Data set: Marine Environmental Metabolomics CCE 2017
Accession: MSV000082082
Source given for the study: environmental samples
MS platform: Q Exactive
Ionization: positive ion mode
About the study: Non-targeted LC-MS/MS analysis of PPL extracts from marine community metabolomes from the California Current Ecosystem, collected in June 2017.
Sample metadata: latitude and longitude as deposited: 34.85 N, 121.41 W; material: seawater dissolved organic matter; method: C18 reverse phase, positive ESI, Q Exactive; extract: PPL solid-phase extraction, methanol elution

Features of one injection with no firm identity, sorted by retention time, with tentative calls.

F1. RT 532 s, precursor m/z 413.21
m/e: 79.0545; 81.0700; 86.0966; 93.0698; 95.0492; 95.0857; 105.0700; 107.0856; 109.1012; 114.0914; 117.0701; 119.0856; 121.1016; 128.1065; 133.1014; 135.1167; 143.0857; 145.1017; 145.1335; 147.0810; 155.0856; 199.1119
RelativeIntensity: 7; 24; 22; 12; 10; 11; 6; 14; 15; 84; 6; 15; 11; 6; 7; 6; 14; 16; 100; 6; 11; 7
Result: Fragments with one fitting formula: 155.0856 C12H11+, 145.1335 C7H17N2O+, 143.0857 C11H11+, 135.1167 C10H15+, 121.1016 C9H13+, 119.0856 C9H11+, 117.0701 C9H9+, 114.0914 C6H12NO+, 109.1012 C8H13+, 107.0856 C8H11+, 105.0700 C8H9+, 95.0857 C7H11+, 95.0492 C6H7O+, 93.0698 C7H9+, 86.0966 C5H12N+, 81.0700 C6H9+, 79.0545 C6H7+.

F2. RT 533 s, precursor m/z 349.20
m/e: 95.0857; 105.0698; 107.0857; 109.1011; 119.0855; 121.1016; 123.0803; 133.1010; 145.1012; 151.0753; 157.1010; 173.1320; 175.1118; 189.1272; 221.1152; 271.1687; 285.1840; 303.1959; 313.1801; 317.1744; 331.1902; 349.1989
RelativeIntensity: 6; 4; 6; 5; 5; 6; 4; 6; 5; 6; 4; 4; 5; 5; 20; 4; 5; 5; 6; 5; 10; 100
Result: Fragments with one fitting formula: 173.1320 C13H17+, 123.0803 C8H11O+, 121.1016 C9H13+, 119.0855 C9H11+, 109.1011 C8H13+, 107.0857 C8H11+, 105.0698 C8H9+, 95.0857 C7H11+.

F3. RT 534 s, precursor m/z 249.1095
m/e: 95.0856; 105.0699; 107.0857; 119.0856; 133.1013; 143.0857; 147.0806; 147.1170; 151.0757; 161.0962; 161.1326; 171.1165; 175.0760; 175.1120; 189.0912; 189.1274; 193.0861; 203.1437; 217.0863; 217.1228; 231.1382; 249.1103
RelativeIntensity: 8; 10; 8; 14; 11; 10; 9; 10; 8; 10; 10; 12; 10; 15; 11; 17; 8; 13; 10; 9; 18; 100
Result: Fragments with one fitting formula: 151.0757 C9H11O2+, 147.1170 C11H15+, 119.0856 C9H11+, 107.0857 C8H11+, 105.0699 C8H9+, 95.0856 C7H11+.

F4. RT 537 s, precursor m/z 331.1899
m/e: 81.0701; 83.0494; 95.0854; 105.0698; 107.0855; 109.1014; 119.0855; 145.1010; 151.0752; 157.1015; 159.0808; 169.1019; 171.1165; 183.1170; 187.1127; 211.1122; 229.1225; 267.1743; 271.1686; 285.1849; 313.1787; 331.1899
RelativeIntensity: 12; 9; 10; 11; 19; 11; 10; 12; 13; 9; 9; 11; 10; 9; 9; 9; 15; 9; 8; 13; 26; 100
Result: Fragments with one fitting formula: 171.1165 C13H15+, 169.1019 C13H13+, 119.0855 C9H11+, 109.1014 C8H13+, 107.0855 C8H11+, 105.0698 C8H9+, 95.0854 C7H11+, 83.0494 C5H7O+, 81.0701 C6H9+.

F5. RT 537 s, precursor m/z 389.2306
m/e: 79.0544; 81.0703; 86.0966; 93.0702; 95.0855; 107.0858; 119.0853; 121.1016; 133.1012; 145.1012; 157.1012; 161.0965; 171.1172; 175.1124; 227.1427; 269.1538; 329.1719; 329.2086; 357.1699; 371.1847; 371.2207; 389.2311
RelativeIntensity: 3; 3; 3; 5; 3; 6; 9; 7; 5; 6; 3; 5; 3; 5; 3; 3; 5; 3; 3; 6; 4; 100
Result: Fragments with one fitting formula: 171.1172 C13H15+, 121.1016 C9H13+, 119.0853 C9H11+, 107.0858 C8H11+, 95.0855 C7H11+, 93.0702 C7H9+, 86.0966 C5H12N+, 81.0703 C6H9+, 79.0544 C6H7+.

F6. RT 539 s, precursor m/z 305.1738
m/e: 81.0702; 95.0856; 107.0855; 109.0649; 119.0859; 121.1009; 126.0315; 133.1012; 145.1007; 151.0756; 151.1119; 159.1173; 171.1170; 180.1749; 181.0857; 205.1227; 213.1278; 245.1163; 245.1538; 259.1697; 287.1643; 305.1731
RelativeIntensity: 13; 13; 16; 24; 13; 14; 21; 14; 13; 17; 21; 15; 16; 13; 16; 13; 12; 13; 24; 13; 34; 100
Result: Fragments with one fitting formula: 171.1170 C13H15+, 159.1173 C12H15+, 151.1119 C10H15O+, 151.0756 C9H11O2+, 121.1009 C9H13+, 119.0859 C9H11+, 109.0649 C7H9O+, 107.0855 C8H11+, 95.0856 C7H11+, 81.0702 C6H9+.

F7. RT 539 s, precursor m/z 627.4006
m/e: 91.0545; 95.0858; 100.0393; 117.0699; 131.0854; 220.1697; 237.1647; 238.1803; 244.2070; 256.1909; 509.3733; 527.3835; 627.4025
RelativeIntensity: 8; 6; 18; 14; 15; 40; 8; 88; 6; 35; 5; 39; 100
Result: Fragments with one fitting formula: 131.0854 C10H11+, 117.0699 C9H9+, 100.0393 C4H6NO2+, 95.0858 C7H11+, 91.0545 C7H7+.

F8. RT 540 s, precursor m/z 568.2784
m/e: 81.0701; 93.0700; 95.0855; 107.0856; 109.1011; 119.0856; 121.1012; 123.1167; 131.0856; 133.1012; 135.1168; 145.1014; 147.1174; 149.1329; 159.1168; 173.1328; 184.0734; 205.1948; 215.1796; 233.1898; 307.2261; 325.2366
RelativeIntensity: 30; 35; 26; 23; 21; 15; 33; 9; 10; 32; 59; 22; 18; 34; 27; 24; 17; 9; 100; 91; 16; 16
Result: Fragments with one fitting formula: 173.1328 C13H17+, 159.1168 C12H15+, 149.1329 C11H17+, 147.1174 C11H15+, 135.1168 C10H15+, 131.0856 C10H11+, 123.1167 C9H15+, 121.1012 C9H13+, 119.0856 C9H11+, 109.1011 C8H13+, 107.0856 C8H11+, 95.0855 C7H11+, 93.0700 C7H9+, 81.0701 C6H9+.

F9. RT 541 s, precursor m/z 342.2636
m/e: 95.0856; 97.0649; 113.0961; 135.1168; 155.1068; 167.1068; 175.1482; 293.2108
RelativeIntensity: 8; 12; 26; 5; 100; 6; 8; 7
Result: Fragments with one fitting formula: 155.1068 C9H15O2+, 113.0961 C7H13O+, 97.0649 C6H9O+, 95.0856 C7H11+.

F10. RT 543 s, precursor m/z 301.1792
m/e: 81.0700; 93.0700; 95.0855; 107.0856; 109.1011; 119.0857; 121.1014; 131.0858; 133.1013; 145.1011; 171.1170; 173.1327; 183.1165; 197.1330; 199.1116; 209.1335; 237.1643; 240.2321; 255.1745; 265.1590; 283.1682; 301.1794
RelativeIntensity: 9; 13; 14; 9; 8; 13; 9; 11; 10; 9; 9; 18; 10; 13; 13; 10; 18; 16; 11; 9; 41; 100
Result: Fragments with one fitting formula: 173.1327 C13H17+, 171.1170 C13H15+, 131.0858 C10H11+, 121.1014 C9H13+, 119.0857 C9H11+, 109.1011 C8H13+, 107.0856 C8H11+, 95.0855 C7H11+, 93.0700 C7H9+, 81.0700 C6H9+.

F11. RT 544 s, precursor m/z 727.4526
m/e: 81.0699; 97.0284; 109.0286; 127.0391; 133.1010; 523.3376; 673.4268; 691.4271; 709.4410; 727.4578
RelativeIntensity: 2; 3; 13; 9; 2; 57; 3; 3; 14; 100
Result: Fragments with one fitting formula: 127.0391 C6H7O3+, 109.0286 C6H5O2+.

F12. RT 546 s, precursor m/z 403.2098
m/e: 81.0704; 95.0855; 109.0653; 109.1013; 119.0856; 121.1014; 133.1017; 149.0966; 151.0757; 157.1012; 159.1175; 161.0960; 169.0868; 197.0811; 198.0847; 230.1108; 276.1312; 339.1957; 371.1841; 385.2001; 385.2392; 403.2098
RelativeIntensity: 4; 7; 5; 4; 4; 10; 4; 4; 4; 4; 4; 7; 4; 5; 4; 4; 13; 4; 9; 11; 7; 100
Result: Fragments with one fitting formula: 159.1175 C12H15+, 151.0757 C9H11O2+, 149.0966 C10H13O+, 121.1014 C9H13+, 119.0856 C9H11+, 109.1013 C8H13+, 109.0653 C7H9O+, 95.0855 C7H11+, 81.0704 C6H9+.

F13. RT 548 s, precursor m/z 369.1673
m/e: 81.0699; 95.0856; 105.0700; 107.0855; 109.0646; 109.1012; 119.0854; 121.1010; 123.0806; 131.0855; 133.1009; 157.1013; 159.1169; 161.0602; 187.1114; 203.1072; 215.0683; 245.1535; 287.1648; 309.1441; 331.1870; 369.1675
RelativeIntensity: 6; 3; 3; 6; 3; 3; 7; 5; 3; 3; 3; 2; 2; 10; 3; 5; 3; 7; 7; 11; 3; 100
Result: Fragments with one fitting formula: 159.1169 C12H15+, 131.0855 C10H11+, 123.0806 C8H11O+, 121.1010 C9H13+, 119.0854 C9H11+, 109.1012 C8H13+, 109.0646 C7H9O+, 107.0855 C8H11+, 105.0700 C8H9+, 95.0856 C7H11+, 81.0699 C6H9+.

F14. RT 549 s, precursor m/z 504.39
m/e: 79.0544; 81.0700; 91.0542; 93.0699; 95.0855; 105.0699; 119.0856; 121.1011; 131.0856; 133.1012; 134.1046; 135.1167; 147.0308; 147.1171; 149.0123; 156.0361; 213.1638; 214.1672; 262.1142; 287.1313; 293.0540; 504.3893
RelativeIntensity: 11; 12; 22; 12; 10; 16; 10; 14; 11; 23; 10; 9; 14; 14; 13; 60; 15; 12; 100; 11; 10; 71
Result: Fragments with one fitting formula: 147.1171 C11H15+, 135.1167 C10H15+, 131.0856 C10H11+, 121.1011 C9H13+, 119.0856 C9H11+, 105.0699 C8H9+, 95.0855 C7H11+, 93.0699 C7H9+, 91.0542 C7H7+, 81.0700 C6H9+, 79.0544 C6H7+.

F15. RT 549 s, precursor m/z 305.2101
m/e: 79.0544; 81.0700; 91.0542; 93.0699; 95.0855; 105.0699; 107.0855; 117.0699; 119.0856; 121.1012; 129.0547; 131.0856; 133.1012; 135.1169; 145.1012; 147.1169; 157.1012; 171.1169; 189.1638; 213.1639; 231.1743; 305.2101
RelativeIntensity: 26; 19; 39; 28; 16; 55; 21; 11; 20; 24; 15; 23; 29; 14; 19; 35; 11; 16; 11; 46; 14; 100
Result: Fragments with one fitting formula: 171.1169 C13H15+, 147.1169 C11H15+, 135.1169 C10H15+, 131.0856 C10H11+, 129.0547 C6H9O3+, 121.1012 C9H13+, 119.0856 C9H11+, 117.0699 C9H9+, 107.0855 C8H11+, 105.0699 C8H9+, 95.0855 C7H11+, 93.0699 C7H9+, 91.0542 C7H7+, 81.0700 C6H9+, 79.0544 C6H7+. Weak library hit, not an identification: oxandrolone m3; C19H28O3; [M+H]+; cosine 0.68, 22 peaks.

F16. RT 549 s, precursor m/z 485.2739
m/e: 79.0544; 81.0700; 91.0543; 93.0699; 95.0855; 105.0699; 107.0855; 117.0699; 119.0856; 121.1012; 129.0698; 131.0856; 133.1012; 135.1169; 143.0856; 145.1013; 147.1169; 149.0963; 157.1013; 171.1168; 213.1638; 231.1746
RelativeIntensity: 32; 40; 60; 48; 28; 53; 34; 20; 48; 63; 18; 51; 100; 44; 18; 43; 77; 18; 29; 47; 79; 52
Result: Fragments with one fitting formula: 171.1168 C13H15+, 149.0963 C10H13O+, 147.1169 C11H15+, 143.0856 C11H11+, 135.1169 C10H15+, 131.0856 C10H11+, 129.0698 C10H9+, 121.1012 C9H13+, 119.0856 C9H11+, 117.0699 C9H9+, 107.0855 C8H11+, 105.0699 C8H9+, 95.0855 C7H11+, 93.0699 C7H9+, 91.0543 C7H7+, 81.0700 C6H9+, 79.0544 C6H7+.

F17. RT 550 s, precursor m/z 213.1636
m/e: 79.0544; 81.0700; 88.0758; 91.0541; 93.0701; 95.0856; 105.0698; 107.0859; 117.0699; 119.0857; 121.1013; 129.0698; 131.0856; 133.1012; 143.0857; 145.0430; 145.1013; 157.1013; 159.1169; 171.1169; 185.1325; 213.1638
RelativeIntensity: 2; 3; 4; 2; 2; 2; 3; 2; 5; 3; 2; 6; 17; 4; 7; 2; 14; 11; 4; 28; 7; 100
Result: Fragments with one fitting formula: 171.1169 C13H15+, 159.1169 C12H15+, 143.0857 C11H11+, 131.0856 C10H11+, 129.0698 C10H9+, 121.1013 C9H13+, 119.0857 C9H11+, 117.0699 C9H9+, 107.0859 C8H11+, 105.0698 C8H9+, 95.0856 C7H11+, 93.0701 C7H9+, 91.0541 C7H7+, 81.0700 C6H9+, 79.0544 C6H7+.

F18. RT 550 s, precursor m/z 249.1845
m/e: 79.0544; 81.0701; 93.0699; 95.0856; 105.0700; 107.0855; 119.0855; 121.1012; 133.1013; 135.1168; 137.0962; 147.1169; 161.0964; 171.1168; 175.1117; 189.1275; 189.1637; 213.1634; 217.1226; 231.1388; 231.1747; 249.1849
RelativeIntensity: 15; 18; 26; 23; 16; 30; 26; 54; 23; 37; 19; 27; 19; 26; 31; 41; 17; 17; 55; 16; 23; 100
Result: Fragments with one fitting formula: 147.1169 C11H15+, 137.0962 C9H13O+, 135.1168 C10H15+, 121.1012 C9H13+, 119.0855 C9H11+, 107.0855 C8H11+, 105.0700 C8H9+, 95.0856 C7H11+, 93.0699 C7H9+, 81.0701 C6H9+, 79.0544 C6H7+.

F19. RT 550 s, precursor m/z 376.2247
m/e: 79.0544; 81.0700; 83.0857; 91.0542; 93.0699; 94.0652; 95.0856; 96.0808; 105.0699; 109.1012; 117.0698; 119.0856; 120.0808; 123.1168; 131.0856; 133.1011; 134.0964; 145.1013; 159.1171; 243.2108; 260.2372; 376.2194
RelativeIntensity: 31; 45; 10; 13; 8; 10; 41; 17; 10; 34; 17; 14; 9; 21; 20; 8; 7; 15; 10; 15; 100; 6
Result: Fragments with one fitting formula: 159.1171 C12H15+, 134.0964 C9H12N+, 131.0856 C10H11+, 123.1168 C9H15+, 120.0808 C8H10N+, 119.0856 C9H11+, 117.0698 C9H9+, 109.1012 C8H13+, 105.0699 C8H9+, 96.0808 C6H10N+, 95.0856 C7H11+, 94.0652 C6H8N+, 93.0699 C7H9+, 91.0542 C7H7+, 83.0857 C6H11+, 81.0700 C6H9+, 79.0544 C6H7+.

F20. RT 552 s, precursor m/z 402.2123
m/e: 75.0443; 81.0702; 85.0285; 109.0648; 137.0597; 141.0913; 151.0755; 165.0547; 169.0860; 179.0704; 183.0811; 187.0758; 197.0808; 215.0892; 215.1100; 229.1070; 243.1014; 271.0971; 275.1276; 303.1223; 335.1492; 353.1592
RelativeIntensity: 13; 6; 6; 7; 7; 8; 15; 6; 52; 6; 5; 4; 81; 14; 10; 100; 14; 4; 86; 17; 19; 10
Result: Fragments with one fitting formula: 141.0913 C8H13O2+, 109.0648 C7H9O+, 85.0285 C4H5O2+, 81.0702 C6H9+, 75.0443 C3H7O2+.

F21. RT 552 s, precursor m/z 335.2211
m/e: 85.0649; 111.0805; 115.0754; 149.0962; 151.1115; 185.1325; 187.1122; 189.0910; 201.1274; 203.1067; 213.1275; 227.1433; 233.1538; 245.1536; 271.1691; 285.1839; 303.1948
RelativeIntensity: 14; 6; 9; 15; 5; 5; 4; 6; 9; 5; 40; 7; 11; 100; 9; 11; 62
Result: Fragments with one fitting formula: 149.0962 C10H13O+, 115.0754 C6H11O2+, 111.0805 C7H11O+, 85.0649 C5H9O+.

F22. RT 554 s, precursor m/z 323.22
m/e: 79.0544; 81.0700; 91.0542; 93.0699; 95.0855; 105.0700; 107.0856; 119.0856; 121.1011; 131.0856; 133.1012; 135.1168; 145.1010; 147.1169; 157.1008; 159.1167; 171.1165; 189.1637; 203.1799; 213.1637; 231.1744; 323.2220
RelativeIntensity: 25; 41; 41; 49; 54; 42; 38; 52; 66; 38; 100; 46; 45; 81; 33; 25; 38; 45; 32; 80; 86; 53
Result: Fragments with one fitting formula: 159.1167 C12H15+, 147.1169 C11H15+, 135.1168 C10H15+, 131.0856 C10H11+, 121.1011 C9H13+, 119.0856 C9H11+, 107.0856 C8H11+, 105.0700 C8H9+, 95.0855 C7H11+, 93.0699 C7H9+, 91.0542 C7H7+, 81.0700 C6H9+, 79.0544 C6H7+.
